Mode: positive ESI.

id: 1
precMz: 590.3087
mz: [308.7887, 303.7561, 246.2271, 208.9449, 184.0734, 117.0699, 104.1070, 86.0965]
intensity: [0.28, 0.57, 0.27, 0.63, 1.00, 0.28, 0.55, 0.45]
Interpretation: Tentative composition C28H49NO10P+. tR 7.8 min. Energy setting: 40.
Annotated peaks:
86.0965: C5H12N+
104.1070: C5H14NO+
117.0699: C9H9+
Possible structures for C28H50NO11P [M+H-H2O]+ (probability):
2-(prostaglandin G2)-glycero-3-phosphocholine, CCCCCC(C=CC1C2CC(OO2)C1CC=CCCCC(=O)OC(CO)COP(=O)([O-])OCC[N+](C)(C)C)OO 16%
not listed 84%

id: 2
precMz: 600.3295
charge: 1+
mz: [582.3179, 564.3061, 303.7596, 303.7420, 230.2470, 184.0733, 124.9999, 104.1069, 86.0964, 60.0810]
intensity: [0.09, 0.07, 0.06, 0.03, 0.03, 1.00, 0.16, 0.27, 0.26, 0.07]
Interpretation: Likely formula C30H50NO9P ([M+H]+, ion C30H51NO9P+). Likely class: Glycerophospholipids. tR 7.8 min. Energy setting: 40.
Annotated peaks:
60.0810: C3H10N+
86.0964: C5H12N+
104.1069: C5H14NO+
124.9999: C2H6O4P+
564.3061: C30H47NO7P+
582.3179: C30H49NO8P+

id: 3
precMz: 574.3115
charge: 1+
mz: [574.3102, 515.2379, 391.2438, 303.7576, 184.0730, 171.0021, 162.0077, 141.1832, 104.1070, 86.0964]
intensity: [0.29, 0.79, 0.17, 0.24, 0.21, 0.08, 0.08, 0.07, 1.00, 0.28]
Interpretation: A weak lead: LPC 18:2;O2, C26H50NO9P, [M+Na]+. tR 7.8 min. Energy setting: 40.
Annotated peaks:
86.0964: C5H12N+
104.1070: C5H14NO+
391.2438: C21H36NaO5+
515.2379: C23H41NaO9P+
574.3102: C26H50NNaO9P+ precursor

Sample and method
Sample origin: Homo sapiens
Instrument: Thermo Q Exactive HF-X Orbitrap
Material: monocytes (cultured cells)
Method: reversed phase C18, positive mode
Treatment: beta-glucan
Run details: sample source: Cultured cells; chromatography: Reversed phase; ACQUITY UPLC BEH C18 (100 x 2.1mm,1.7um)
Data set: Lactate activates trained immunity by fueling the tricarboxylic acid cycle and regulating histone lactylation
